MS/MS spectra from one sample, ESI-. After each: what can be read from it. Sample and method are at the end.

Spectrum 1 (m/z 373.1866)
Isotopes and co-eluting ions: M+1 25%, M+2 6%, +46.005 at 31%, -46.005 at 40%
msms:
- [59.0137, 100, "C2H3O2-"]
- [69.0537, 13]
- [87.0087, 31, "C3H3O3-"]
- [113.0608, 21, "C6H9O2-"]
- [133.0772, 14]
ID: Tentative composition C18H29O8-. RT 912 s. CE 30.

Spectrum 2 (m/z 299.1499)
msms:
- [59.0140, 89, "C2H3O2-"]
- [87.0087, 41, "C3H3O3-"]
- [96.9761, 29]
- [114.0931, 29]
- [144.0130, 30]
- [217.0030, 41]
- [299.1501, 100, "C15H23O6- (precursor)"]
ID: Composition C15H23O6-; not identified further. A better scan would help confirm this. The spectrum may be mixed. RT 912 s. CE 30.

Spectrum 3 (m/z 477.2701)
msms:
- [59.0138, 100, "C2H3O2-"]
- [113.0609, 24, "C6H9O2-"]
- [131.9311, 16]
- [170.0153, 16]
- [201.0245, 17, "C4H9O9-"]
- [218.8492, 17]
- [276.8925, 17]
- [324.0410, 19]
- [402.9318, 16]
ID: Tentative composition C23H41O10-. A better scan would help confirm this. The spectrum may be mixed. RT 912 s. CE 30.

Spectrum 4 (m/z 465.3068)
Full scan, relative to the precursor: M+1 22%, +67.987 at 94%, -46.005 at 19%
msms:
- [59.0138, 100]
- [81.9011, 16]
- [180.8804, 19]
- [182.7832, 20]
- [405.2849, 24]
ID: Tentative formulas, best first: C23H45O9- (score 0.59, explains 54%). Assuming C23H45O9-: peaks explained: 405.2849 C21H41O7-, 59.0138 C2H3O2-. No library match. RT 912 s. CE 30.

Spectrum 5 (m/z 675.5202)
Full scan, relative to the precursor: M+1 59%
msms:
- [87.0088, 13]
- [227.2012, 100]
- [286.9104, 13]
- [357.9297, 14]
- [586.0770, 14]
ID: Tentative formulas, best first: C41H71O7- (score 0.69, explains 55%). The first would be C41H72O7 as [M-H]-. Assuming C41H71O7-: peaks explained: 227.2012 C14H27O2-, 87.0088 C3H3O3-. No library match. RT 913 s. CE 30.

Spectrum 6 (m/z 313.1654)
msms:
- [59.0138, 100, "C2H3O2-"]
- [91.0223, 55]
- [114.0358, 21]
- [237.0765, 20]
- [313.1664, 30, "C16H25O6- (precursor)"]
ID: Tentative composition C16H25O6-. A better scan would help confirm this. The spectrum may be mixed. RT 913 s. CE 30.

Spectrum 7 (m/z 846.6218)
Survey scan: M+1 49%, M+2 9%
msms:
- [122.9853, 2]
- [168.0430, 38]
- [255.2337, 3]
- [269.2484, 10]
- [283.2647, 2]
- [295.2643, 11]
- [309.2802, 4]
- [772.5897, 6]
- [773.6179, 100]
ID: Composition C46H89NO10P-; not identified further. RT 913 s. CE 30.

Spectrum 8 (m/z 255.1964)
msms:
- [87.0085, 8, "C3H3O3-"]
- [100.0195, 6]
- [255.1969, 100, "C15H27O3- (precursor)"]
ID: Tentative composition C15H27O3-. A better scan would help confirm this. The spectrum may be mixed. RT 913 s. CE 30.

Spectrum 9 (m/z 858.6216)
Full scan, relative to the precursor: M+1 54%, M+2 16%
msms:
- [117.0029, 4]
- [201.0764, 5, "C9H13O5-"]
- [267.2336, 6, "C17H31O2-"]
- [281.2488, 100, "C18H33O2-"]
- [295.2649, 50, "C19H35O2-"]
- [309.2798, 5, "C20H37O2-"]
- [784.5917, 35]
ID: Tentative composition C47H89NO10P-. RT 914 s. CE 30.

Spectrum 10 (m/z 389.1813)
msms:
- [59.0138, 100, "C2H3O2-"]
- [62.9345, 5]
- [86.9322, 5]
- [87.0091, 8, "C3H3O3-"]
- [161.1285, 4]
- [369.1086, 5]
ID: Tentative composition C18H29O9-. The spectrum may be mixed. RT 914 s. CE 30.

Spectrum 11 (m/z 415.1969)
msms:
- [59.0138, 100, "C2H3O2-"]
- [87.0089, 30, "C3H3O3-"]
- [143.0707, 16, "C7H11O3-"]
- [172.0043, 17]
- [212.1914, 15]
ID: Tentative composition C20H31O9-. The spectrum may be mixed. RT 914 s. CE 30.

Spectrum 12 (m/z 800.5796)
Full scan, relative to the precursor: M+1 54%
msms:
- [87.0086, 42, "C3H3O3-"]
- [127.0404, 23, "C6H7O3-"]
- [145.0506, 100, "C6H9O4-"]
- [269.2492, 25, "C17H33O2-"]
- [270.2520, 16]
- [281.2480, 96, "C18H33O2-"]
- [282.2531, 31]
- [311.2966, 11]
- [324.9812, 9]
- [548.1139, 9]
- [690.3095, 9]
ID: Tentative composition C44H83NO9P-. RT 914 s. CE 30.

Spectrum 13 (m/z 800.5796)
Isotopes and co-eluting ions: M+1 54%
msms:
- [87.0093, 10, "C3H3O3-"]
- [95.0444, 7]
- [145.0510, 10, "C6H9O4-"]
- [206.1298, 8]
- [269.2489, 56, "C17H33O2-"]
- [270.2563, 7]
- [281.2484, 100, "C18H33O2-"]
- [282.2518, 13]
- [309.2802, 10, "C20H37O2-"]
- [310.2838, 8]
- [311.2967, 20]
- [615.9257, 8]
- [702.8882, 7]
- [718.5350, 17]
- [800.5884, 28, "C44H83NO9P- (precursor)"]
ID: C44H83NO9P-; most likely C44H84NO9P as [M-H]-. No structure assigned. Class: Glycerophospholipids. A better scan would help confirm this. RT 914 s. CE 30.

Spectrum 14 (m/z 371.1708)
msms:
- [59.0139, 100, "C2H3O2-"]
- [87.0087, 30, "C3H3O3-"]
- [201.0786, 24]
- [258.8735, 25]
- [337.2759, 25]
ID: Tentative composition C18H27O8-. The spectrum may be mixed. RT 914 s. CE 30.

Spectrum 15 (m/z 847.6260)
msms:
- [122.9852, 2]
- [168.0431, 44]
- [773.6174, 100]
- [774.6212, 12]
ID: Composition C46H89NO10P-; not identified further. What was isolated is the M+1 isotope of that ion. The spectrum may be mixed. RT 914 s. CE 30.

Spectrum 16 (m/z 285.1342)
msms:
- [59.0138, 100, "C2H3O2-"]
- [87.0083, 63, "C3H3O3-"]
- [155.8316, 36]
ID: C14H21O6-; most likely C14H22O6 as [M-H]-. No structure assigned. The spectrum may be mixed. RT 914 s. CE 30.

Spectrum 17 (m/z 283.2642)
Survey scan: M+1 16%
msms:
- [57.0344, 1, "C3H5O-"]
- [83.0502, 1, "C5H7O-"]
- [283.2642, 100, "C18H35O2- (precursor)"]
ID: C18H35O2-; most likely C18H36O2 as [M-H]-. No structure assigned. A better scan would help confirm this. RT 915 s. CE 30.

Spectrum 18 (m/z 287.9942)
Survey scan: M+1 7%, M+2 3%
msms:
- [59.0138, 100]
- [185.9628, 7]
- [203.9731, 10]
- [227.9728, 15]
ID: Mass differences fit C2H4O2 to 227.9728. Tentative formulas, best first: C8H8N3O5P2- (score 0.70, explains 83%). The first would be C8H9N3O5P2 as [M-H]-. Assuming C8H8N3O5P2-: peaks explained: 227.9728 C6H4N3O3P2-, 203.9731 C4H4N3O3P2-, 59.0138 C2H3O2-. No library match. RT 915 s. CE 30.

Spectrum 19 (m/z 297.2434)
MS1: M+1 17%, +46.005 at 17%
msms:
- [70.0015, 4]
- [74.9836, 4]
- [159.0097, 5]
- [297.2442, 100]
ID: Tentative composition C18H33O3-. RT 915 s. CE 30.

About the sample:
Source: Caenorhabditis elegans
Mass spectrometer: Thermo Orbitrap ID-X Tribrid
Preparation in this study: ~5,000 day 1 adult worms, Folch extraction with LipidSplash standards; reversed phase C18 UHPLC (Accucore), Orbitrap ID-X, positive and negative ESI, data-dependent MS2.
Sample metadata: time: day 1 adult; medium: NGM plates with OP50, 51 mM NaCl; genotype: wild type; method: negative mode lipidomics, C18; material: whole worms (day 1 adults)
Project: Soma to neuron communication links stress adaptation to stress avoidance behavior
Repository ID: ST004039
